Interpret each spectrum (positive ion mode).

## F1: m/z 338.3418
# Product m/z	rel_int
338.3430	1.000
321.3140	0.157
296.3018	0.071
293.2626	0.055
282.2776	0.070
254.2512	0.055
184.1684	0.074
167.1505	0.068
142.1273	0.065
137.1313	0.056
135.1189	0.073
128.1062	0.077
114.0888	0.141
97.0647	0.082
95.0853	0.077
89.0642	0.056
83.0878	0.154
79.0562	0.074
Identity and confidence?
A weak lead: FA 22:1 amide, C22H43NO, [M+H]+. Retention time: 458 s.

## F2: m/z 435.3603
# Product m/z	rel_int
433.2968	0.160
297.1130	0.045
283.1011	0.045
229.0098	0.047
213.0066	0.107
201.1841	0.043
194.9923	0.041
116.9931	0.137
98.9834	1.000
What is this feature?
[M+H]+ of C24H51O4P; best candidate, uncertain: Tris(2-ethylhexyl)phosphate, CCCCC(CC)COP(=O)(OCC(CC)CCCC)OCC(CC)CCCC. Estimated probability 0.64. Retention time: 458 s.
Possible structures for C24H51O4P [M+H]+ (probability): Tris(2-ethylhexyl)phosphate, CCCCC(CC)COP(=O)(OCC(CC)CCCC)OCC(CC)CCCC 0.64; dodecyl dihexyl phosphate, CCCCCCCCCCCCOP(=O)(OCCCCCC)OCCCCCC 0.08; trioctyl phosphate, CCCCCCCCOP(=O)(OCCCCCCCC)OCCCCCCCC 0.06; didodecyl hydrogen phosphate, CCCCCCCCCCCCOP(=O)(O)OCCCCCCCCCCCC 0.03; something else 0.19
Peak formulas, by exact mass: 98.9834 H4O4P+

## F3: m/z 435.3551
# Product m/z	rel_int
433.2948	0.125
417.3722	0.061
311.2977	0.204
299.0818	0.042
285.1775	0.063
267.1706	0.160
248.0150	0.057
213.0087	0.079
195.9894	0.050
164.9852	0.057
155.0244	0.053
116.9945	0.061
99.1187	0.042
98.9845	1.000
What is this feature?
[M+Na]+ of C24H48N2O3; a weak lead is 2-amino-6-(octadecanoylamino)hexanoic acid, CCCCCCCCCCCCCCCCCC(=O)NCCCCC(N)C(=O)O or something close to it. A better scan would help confirm this. Estimated probability 0.54. Retention time: 454 s.
Possible structures for C24H48N2O3 [M+Na]+ (probability): 2-amino-6-(octadecanoylamino)hexanoic acid, CCCCCCCCCCCCCCCCCC(=O)NCCCCC(N)C(=O)O 0.54; something else 0.46

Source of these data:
Organism or sample type: Homo sapiens
Mass spectrometer: maXis
Study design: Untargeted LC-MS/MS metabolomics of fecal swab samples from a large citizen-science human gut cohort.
Clinical group: unhealthy (not otherwise specified)
Extract: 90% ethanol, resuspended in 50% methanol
Material: feces
Study: AmericanGut3K dataset
